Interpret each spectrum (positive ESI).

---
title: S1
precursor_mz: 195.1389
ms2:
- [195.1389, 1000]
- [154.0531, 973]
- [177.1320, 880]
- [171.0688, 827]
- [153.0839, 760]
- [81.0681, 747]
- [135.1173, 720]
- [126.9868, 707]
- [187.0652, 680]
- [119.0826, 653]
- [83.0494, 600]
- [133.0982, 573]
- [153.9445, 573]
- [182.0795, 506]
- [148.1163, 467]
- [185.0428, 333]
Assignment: Best ion formula, uncertain: C12H19O2+. A better scan would help confirm this. It comes off at 4.2 min.

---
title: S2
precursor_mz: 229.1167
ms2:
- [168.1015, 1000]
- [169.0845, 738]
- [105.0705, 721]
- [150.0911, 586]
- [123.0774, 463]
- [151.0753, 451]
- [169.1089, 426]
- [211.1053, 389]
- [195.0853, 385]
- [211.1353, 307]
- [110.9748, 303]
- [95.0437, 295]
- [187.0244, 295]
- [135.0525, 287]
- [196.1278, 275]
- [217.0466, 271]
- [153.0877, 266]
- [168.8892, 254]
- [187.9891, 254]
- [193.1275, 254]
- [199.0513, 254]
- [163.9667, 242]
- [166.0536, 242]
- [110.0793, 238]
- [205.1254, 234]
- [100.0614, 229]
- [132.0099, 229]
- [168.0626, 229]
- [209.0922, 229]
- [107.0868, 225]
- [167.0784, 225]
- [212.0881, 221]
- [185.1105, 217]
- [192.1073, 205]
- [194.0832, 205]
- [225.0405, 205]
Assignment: Best ion formula, uncertain: C10H17N2O4+. This spectrum alone may not be enough to confirm it. It comes off at 2.3 min.

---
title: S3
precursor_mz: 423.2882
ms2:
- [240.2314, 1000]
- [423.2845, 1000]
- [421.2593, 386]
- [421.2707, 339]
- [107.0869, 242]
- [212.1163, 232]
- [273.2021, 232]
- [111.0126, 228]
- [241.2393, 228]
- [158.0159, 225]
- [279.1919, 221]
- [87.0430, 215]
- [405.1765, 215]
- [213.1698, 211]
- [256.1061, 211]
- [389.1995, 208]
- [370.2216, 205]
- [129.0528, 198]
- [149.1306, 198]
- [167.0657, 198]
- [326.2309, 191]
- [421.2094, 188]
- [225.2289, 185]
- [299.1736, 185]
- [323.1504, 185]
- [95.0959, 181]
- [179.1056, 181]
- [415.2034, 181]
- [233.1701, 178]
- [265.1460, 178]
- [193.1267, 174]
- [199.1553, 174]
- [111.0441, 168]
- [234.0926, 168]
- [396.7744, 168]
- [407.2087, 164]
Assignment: Best ion formula, uncertain: C28H39O3+. This spectrum alone may not be enough to confirm it. Much of the strong signal is not assigned to this ion. It comes off at 4.6 min.

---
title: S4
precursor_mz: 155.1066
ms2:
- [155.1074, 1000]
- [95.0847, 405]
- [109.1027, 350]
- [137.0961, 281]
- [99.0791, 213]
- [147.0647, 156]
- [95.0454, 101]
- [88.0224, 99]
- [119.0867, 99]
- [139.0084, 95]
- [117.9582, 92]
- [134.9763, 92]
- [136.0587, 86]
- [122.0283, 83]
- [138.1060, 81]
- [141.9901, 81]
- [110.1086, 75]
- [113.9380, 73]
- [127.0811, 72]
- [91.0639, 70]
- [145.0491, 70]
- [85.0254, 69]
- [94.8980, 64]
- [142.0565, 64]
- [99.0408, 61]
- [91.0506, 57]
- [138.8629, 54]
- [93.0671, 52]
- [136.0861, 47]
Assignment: Composition C9H15O2+; not identified further. It comes off at 3.8 min.

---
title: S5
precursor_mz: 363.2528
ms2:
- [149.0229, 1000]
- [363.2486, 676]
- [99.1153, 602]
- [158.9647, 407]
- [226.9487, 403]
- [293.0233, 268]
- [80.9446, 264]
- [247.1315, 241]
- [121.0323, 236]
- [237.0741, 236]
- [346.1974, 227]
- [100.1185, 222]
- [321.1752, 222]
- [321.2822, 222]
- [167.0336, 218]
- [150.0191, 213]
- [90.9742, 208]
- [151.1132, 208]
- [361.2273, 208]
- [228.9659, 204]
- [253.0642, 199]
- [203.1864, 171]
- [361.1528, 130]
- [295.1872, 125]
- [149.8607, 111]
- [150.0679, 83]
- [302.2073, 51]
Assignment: Best ion formula, uncertain: C22H35O4+. It comes off at 8.2 min.

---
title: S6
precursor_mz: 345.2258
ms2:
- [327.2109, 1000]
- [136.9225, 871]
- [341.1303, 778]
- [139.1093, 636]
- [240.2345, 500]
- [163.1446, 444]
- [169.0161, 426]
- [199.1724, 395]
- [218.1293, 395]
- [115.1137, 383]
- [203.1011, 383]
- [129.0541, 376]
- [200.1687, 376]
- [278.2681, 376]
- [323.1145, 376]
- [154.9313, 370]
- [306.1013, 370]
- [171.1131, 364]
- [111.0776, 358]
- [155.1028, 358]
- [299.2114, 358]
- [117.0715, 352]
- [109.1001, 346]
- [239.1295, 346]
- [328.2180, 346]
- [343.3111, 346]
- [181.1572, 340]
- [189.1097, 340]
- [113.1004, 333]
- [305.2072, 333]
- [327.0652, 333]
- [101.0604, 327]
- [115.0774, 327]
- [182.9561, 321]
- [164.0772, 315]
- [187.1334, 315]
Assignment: Best ion formula, uncertain: C18H33O6+. A better scan would help confirm this. Much of the strong signal is not assigned to this ion. It comes off at 5.3 min.

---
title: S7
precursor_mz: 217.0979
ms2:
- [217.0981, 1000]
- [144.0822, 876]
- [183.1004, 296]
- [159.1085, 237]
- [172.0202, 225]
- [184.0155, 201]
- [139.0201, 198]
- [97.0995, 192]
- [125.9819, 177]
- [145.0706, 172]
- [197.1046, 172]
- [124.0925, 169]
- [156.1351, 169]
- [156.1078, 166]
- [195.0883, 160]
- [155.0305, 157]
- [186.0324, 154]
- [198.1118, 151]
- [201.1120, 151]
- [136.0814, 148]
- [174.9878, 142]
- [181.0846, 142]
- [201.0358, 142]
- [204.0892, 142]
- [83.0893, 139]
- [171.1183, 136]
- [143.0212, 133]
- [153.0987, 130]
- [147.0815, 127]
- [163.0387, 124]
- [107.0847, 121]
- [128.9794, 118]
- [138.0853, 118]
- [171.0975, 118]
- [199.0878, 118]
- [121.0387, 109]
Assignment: Best ion formula, uncertain: C12H13N2O2+. A better scan would help confirm this. Much of the strong signal is not assigned to this ion. It comes off at 2.2 min.

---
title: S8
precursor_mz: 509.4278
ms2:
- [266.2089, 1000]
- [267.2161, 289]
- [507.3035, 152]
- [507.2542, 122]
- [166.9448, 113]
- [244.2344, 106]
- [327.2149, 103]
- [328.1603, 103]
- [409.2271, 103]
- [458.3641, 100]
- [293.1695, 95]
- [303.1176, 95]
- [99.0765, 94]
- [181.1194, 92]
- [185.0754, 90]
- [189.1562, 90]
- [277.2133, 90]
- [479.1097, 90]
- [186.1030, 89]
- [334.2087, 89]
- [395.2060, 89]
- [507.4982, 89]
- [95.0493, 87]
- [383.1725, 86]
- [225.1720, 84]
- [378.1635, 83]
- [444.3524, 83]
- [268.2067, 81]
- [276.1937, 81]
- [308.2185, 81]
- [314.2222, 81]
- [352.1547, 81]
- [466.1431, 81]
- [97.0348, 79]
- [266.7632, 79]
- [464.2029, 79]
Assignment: Tentatively N-lauroylethanolamine, CCCCCCCCCCCC(=O)NCCO or a related isomer (C14H29NO2, [2M+Na]+). This ion alone may not settle the call. It comes off at 5.4 min.
Peak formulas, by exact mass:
  308.2185 C16H31NNaO3+
  95.0493 C6H7O+

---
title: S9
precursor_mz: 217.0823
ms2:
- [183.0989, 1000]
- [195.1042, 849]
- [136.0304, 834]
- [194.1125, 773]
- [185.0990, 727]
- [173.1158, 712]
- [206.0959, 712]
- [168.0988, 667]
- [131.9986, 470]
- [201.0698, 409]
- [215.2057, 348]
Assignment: Composition C11H14NaO3+; not identified further. This ion alone may not settle the call. Much of the strong signal is not assigned to this ion. It comes off at 5.3 min.

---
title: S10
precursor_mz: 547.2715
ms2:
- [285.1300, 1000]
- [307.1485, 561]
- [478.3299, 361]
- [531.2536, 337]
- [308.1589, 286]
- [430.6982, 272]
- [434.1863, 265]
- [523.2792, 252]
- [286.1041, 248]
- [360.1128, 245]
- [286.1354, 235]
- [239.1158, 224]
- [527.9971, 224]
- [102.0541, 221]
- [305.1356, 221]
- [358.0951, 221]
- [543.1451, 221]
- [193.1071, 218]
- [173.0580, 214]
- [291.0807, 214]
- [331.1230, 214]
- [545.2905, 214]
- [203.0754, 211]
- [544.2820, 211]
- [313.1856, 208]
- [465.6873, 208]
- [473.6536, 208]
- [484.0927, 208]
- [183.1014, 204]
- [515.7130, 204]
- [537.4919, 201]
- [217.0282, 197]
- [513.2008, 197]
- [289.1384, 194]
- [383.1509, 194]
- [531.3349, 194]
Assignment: Composition C24H44NaO12+; not identified further. This ion alone may not settle the call. It comes off at 3.1 min.

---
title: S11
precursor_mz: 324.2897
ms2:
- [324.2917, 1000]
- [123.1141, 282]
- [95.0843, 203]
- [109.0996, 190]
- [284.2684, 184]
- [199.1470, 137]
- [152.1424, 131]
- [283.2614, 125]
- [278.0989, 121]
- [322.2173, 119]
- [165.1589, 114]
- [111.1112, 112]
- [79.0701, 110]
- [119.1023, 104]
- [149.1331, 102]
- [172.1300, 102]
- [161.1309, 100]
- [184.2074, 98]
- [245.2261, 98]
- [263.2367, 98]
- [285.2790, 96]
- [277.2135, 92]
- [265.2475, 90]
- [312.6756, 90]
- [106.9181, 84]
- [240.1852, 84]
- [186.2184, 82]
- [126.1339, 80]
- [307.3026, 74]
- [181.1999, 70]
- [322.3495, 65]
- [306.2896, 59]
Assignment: Best ion formula, uncertain: C20H38NO2+. It comes off at 6.6 min.

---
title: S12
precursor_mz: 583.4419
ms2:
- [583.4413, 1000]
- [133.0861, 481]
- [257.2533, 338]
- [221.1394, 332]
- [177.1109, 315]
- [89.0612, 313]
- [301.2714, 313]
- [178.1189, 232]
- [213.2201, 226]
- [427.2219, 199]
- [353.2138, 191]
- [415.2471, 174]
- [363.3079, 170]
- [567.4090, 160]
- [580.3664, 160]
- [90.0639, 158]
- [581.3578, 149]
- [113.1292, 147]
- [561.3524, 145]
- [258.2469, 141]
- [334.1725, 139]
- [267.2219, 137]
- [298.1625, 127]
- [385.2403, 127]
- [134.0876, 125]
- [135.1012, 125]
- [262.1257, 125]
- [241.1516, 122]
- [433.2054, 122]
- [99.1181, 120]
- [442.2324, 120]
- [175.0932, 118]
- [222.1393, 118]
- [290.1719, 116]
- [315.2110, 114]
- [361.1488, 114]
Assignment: Tentatively Polidocanol, CCCCCCCCCCCCOCCOCCOCCOCCOCCOCCOCCOCCOCCO or a related isomer (C30H62O10, [M+H]+). Class: Organooxygen compounds. It comes off at 6.6 min.
Ranked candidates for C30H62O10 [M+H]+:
  Polidocanol, CCCCCCCCCCCCOCCOCCOCCOCCOCCOCCOCCOCCOCCO, p=62%
  CCCCCCCCCCCCC(O)COCCOCCOCCOCCOCCOCCOCCOCCO, p=6%
  CCCCCCCOCCOCCOCCOCCOCCOCCOCCOCCOCCOCCCCC, p=4%
  CCCCCCCCCCOCC(C)OCC(C)OCCOCCOCCOCCOCCOCCOCCO, p=4%
  CCCCCCOCCOCCOCCOCCOCCOCCOCCOCCOCCOCCCCCC, p=4%
  none of these, p=20%
Peak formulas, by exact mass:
  583.4413 precursor
  567.4090 C29H59O10+
  385.2403 C17H37O9+
  363.3079 C20H43O5+
  353.2138 C16H33O8+
  301.2714 C18H37O3+
  221.1394 C10H21O5+
  213.2201 C14H29O+
  177.1109 C8H17O4+
  135.1012 C6H15O3+
  133.0861 C6H13O3+
  99.1181 C7H15+
  89.0612 C4H9O2+

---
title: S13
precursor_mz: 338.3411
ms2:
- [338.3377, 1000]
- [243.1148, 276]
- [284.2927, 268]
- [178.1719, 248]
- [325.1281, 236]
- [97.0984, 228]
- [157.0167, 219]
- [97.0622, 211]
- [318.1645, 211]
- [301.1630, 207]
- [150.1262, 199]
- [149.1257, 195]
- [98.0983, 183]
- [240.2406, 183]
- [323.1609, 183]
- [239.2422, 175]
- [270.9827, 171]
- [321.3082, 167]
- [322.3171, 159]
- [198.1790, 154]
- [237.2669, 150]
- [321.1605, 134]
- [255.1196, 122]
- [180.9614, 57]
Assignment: Best ion formula, uncertain: C22H44NO+. Possibly formed in the source. Much of the strong signal is not assigned to this ion. It comes off at 8.1 min.

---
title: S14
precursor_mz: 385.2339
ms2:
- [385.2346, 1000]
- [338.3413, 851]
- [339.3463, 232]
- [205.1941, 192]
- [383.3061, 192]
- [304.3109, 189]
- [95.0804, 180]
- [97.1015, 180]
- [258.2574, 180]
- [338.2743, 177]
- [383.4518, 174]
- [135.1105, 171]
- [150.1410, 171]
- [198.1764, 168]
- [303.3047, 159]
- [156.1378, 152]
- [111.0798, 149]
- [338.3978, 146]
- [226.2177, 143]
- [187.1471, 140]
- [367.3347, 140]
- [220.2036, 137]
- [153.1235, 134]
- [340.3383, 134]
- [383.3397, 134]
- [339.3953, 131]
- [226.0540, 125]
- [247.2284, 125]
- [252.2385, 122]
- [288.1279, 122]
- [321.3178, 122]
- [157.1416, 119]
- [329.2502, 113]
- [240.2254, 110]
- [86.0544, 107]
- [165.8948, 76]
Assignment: Best ion formula, uncertain: C22H34NaO4+. This ion alone may not settle the call. Much of the strong signal is not assigned to this ion. It comes off at 8.3 min.

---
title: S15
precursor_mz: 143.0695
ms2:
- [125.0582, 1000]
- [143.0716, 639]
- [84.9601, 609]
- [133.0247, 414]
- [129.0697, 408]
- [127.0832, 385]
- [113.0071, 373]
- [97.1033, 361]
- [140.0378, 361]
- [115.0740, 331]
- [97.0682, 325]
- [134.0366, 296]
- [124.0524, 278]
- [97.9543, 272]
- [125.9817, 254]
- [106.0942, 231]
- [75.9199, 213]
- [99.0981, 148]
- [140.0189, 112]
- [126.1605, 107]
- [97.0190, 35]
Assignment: Best ion formula, uncertain: C7H11O3+. Much of the strong signal is not assigned to this ion. It comes off at 2.3 min.

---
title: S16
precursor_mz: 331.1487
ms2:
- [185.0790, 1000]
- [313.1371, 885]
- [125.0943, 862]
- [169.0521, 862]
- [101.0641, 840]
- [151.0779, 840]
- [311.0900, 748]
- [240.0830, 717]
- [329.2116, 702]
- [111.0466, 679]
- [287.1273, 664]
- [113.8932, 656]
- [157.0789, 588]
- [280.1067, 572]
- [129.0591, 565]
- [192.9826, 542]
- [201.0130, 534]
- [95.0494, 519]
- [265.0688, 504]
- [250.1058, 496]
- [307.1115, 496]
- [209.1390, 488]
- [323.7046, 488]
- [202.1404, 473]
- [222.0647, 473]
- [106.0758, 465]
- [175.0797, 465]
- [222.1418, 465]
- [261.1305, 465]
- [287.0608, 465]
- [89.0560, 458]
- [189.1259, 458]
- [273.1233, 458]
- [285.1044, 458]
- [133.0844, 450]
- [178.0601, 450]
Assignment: Best ion formula, uncertain: C19H23O5+. A better scan would help confirm this. Much of the strong signal is not assigned to this ion. It comes off at 3.0 min.

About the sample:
Sample origin: Homo sapiens
Mass spectrometer: maXis
This injection: method: maXis Impact, ESI positive; time: 4 months after first collection (Time2); extract: ethanol-water (1:1); material: hand skin swab
Study: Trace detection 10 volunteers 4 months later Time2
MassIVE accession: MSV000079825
